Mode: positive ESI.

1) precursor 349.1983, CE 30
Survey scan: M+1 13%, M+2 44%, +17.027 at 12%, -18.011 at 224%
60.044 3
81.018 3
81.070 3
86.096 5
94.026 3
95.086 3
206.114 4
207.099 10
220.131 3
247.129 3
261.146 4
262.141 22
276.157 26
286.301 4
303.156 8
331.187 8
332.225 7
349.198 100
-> Neutral losses: H2O to 331.187, C2H6O to 303.156. Fragments with one fitting formula: 95.086 C7H11+, 86.096 C5H12N+, 81.070 C6H9+, 60.044 C2H6NO+. Elutes at 4.1 min.

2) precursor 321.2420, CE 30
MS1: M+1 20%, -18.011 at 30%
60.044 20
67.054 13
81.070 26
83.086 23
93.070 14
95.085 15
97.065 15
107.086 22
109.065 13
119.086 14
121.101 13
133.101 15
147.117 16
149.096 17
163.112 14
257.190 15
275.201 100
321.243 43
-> Tentatively the lipid FA 18:4;O ethyl ester (C20H32O3, [M+H]+). Elutes at 4.1 min.
Peak formulas, by exact mass: 67.054: C5H7+; 81.070: C6H9+; 83.086: C6H11+; 93.070: C7H9+; 95.085: C7H11+; 97.065: C6H9O+; 107.086: C8H11+; 109.065: C7H9O+; 119.086: C9H11+; 121.101: C9H13+; 133.101: C10H13+; 147.117: C11H15+; 149.096: C10H13O+; 163.112: C11H15O+; 257.190: C18H25O+ loss of C2H8O2; 275.201: C18H27O2+ loss of C2H6O; 321.243: C20H33O3+ precursor

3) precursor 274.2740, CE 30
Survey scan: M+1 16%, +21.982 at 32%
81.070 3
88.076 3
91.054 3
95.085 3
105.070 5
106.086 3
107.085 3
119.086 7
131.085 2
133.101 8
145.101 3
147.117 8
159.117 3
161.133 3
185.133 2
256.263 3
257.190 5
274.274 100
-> The ion is C16H36NO2+. Elutes at 4.1 min.

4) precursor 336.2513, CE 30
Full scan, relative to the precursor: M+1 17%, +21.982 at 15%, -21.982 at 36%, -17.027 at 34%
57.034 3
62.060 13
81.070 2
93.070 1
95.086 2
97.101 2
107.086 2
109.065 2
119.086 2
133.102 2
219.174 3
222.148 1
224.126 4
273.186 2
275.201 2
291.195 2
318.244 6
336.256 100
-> Fragments with one fitting formula: 133.102 C10H13+, 119.086 C9H11+, 109.065 C7H9O+, 107.086 C8H11+, 97.101 C7H13+, 95.086 C7H11+, 93.070 C7H9+, 81.070 C6H9+, 62.060 C2H8NO+, 57.034 C3H5O+. Elutes at 4.1 min.

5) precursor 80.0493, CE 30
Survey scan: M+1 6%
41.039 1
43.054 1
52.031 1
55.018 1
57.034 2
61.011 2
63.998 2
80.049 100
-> Best ion formula, uncertain: C5H6N+. Elutes at 4.1 min.

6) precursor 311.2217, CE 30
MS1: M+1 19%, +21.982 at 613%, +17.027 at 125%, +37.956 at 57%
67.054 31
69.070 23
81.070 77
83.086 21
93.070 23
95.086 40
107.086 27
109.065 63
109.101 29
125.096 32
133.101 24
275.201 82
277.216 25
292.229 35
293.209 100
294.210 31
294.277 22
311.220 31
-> The ion is C18H31O4+. Elutes at 4.1 min.
Peak formulas, by exact mass: 67.054: C5H7+; 69.070: C5H9+; 81.070: C6H9+; 83.086: C6H11+; 93.070: C7H9+; 95.086: C7H11+; 107.086: C8H11+; 109.065: C7H9O+; 109.101: C8H13+; 125.096: C8H13O+; 133.101: C10H13+; 275.201: C18H27O2+ loss of 2 H2O; 311.220: C18H31O4+ precursor

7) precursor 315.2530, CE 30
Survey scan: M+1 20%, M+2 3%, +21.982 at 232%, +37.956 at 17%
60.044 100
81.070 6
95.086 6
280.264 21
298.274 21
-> The ion is C18H35O4+. This ion alone may not settle the call. Some main peaks are unassigned, so the spectrum may be mixed. Elutes at 4.1 min.

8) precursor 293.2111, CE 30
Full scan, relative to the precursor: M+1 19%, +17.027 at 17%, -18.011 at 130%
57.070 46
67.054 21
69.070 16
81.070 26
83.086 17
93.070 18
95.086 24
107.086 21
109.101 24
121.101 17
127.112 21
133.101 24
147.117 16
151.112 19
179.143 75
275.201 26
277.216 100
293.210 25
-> The ion is C18H29O3+. Elutes at 4.1 min.
Peak formulas, by exact mass: 57.070: C4H9+; 67.054: C5H7+; 69.070: C5H9+; 81.070: C6H9+; 83.086: C6H11+; 93.070: C7H9+; 95.086: C7H11+; 107.086: C8H11+; 109.101: C8H13+; 121.101: C9H13+; 127.112: C8H15O+; 133.101: C10H13+; 147.117: C11H15+; 151.112: C10H15O+; 179.143: C12H19O+; 275.201: C18H27O2+ loss of H2O; 293.210: C18H29O3+ precursor

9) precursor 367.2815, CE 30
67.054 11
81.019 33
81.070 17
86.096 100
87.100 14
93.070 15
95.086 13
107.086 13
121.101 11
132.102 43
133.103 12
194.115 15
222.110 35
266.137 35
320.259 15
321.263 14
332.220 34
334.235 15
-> Fragments with one fitting formula: 132.102 C6H14NO2+, 121.101 C9H13+, 107.086 C8H11+, 95.086 C7H11+, 93.070 C7H9+, 86.096 C5H12N+, 81.070 C6H9+, 67.054 C5H7+. The spectrum may be mixed. Elutes at 4.1 min.

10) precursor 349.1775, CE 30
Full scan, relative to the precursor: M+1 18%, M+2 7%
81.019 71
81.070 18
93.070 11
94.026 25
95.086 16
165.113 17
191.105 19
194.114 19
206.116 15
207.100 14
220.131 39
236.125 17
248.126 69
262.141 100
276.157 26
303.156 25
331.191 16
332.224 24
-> The ion is C18H30KO4+. This ion alone may not settle the call. Elutes at 4.1 min.

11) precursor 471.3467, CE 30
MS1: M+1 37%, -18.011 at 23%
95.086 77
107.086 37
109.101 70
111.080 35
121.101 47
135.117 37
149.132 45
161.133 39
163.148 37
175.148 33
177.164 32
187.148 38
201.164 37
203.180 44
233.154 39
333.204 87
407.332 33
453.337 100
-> Neutral losses: H2O to 453.337. Fragments with one fitting formula: 163.148 C12H19+, 161.133 C12H17+, 149.132 C11H17+, 135.117 C10H15+, 121.101 C9H13+, 111.080 C7H11O+, 109.101 C8H13+, 107.086 C8H11+, 95.086 C7H11+. Elutes at 4.1 min.

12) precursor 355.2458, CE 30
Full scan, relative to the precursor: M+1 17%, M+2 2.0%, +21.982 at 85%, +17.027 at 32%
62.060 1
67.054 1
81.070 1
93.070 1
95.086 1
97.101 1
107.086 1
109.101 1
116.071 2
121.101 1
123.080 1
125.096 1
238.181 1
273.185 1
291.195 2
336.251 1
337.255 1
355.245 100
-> Fragments with one fitting formula: 125.096 C8H13O+, 123.080 C8H11O+, 121.101 C9H13+, 116.071 C5H10NO2+, 109.101 C8H13+, 107.086 C8H11+, 97.101 C7H13+, 95.086 C7H11+, 93.070 C7H9+, 81.070 C6H9+, 67.054 C5H7+, 62.060 C2H8NO+. Elutes at 4.1 min.

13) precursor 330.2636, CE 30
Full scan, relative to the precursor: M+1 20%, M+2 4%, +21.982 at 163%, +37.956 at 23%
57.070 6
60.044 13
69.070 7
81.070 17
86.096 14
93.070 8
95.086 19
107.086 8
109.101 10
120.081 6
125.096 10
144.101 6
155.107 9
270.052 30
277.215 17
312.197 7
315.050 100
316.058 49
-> Best ion formula, uncertain: C18H36NO4+. Some main peaks are unassigned, so the spectrum may be mixed. Elutes at 4.1 min.

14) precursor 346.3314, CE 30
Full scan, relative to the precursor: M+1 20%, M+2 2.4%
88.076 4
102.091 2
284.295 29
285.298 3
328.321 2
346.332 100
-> [M+H]+ of C20H43NO3; a weak lead is 2-[2-(2-hydroxyethoxy)ethyl-tetradecylamino]ethanol, CCCCCCCCCCCCCCN(CCO)CCOCCO or something close to it. Elutes at 4.1 min.
Ranked candidates for C20H43NO3 [M+H]+: 2-[2-(2-hydroxyethoxy)ethyl-tetradecylamino]ethanol, CCCCCCCCCCCCCCN(CCO)CCOCCO (0.54); other (0.46)
Peak formulas, by exact mass: 88.076: C4H10NO+; 102.091: C5H12NO+; 284.295: C18H38NO+ loss of C2H6O2; 328.321: C20H42NO2+ loss of H2O; 346.332: C20H44NO3+ precursor

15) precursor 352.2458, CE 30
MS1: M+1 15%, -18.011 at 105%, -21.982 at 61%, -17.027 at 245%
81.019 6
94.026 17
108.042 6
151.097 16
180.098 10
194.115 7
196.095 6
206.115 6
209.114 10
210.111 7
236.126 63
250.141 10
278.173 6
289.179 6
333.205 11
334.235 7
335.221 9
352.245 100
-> Best ion formula, uncertain: C18H35NNaO4+. Elutes at 4.1 min.
Peak formulas, by exact mass: 81.019: CH5O4+; 94.026: C3H5NNaO+; 108.042: C4H7NNaO+; 151.097: C6H15O4+; 194.115: C9H17NNaO2+; 196.095: C8H15NNaO3+; 206.115: C10H17NNaO2+; 209.114: C10H18NaO3+; 210.111: C9H17NNaO3+; 236.126: C11H19NNaO3+; 250.141: C12H21NNaO3+; 278.173: C14H25NNaO3+ loss of C4H10O; 334.235: C18H33NNaO3+ loss of H2O; 352.245: C18H35NNaO4+ precursor

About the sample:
Species: Medicago sativa (alfalfa silage)
Acquired on: Thermo Orbitrap Exploris 120
Material: alfalfa silage
Treatment: no inoculation (water spray control)
Method: positive mode
Sample metadata: chromatography: Reversed phase; Phenomenex Kinetex HILIC (50 x 2.1 mm, 2.6 μm); factor: No inoculation; sample source: CK Silage
Study: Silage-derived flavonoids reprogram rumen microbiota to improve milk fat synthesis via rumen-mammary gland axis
